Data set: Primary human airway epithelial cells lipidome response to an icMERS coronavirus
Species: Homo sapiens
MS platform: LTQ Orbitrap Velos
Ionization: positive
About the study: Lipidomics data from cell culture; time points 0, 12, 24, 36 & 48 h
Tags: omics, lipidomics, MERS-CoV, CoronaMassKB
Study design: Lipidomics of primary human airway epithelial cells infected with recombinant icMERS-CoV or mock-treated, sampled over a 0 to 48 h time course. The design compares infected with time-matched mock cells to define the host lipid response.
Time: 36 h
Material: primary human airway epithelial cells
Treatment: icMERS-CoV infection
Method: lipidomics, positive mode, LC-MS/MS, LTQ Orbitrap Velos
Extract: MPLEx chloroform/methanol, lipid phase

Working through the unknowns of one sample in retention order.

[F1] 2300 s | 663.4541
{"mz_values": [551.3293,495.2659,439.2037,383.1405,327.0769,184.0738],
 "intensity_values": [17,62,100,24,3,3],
 "annotation": ["C34H48O4P+","C30H40O4P+","C26H32O4P+","C22H24O4P+","",""]}
Call: [M+H]+ of C42H63O4P; probably Tris(2,4-di-tert-butylphenyl)phosphate, CC(C)(C)c1ccc(OP(=O)(Oc2ccc(C(C)(C)C)cc2C(C)(C)C)Oc2ccc(C(C)(C)C)cc2C(C)(C)C)c(C(C)(C)C)c1 or a near isomer. Confidence 0.83.
Ranked candidates for C42H63O4P [M+H]+: 43% Tris(2,4-di-tert-butylphenyl)phosphate, CC(C)(C)c1ccc(OP(=O)(Oc2ccc(C(C)(C)C)cc2C(C)(C)C)Oc2ccc(C(C)(C)C)cc2C(C)(C)C)c(C(C)(C)C)c1; 3% tris(3,5-ditert-butylphenyl) phosphate, CC(C)(C)c1cc(OP(=O)(Oc2cc(C(C)(C)C)cc(C(C)(C)C)c2)Oc2cc(C(C)(C)C)cc(C(C)(C)C)c2)cc(C(C)(C)C)c1; 54% something else

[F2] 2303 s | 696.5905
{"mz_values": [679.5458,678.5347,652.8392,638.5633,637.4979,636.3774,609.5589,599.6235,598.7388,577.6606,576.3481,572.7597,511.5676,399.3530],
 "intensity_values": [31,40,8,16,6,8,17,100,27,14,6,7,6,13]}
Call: Reads as inorganic or metal-containing ion. Confidence 0.65.

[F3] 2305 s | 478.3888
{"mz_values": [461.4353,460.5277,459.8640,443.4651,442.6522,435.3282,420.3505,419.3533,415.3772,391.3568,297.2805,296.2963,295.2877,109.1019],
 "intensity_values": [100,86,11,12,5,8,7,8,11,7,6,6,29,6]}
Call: Best ion formula, uncertain: C29H52NO4+. Some main peaks are unassigned, so the spectrum may be mixed.
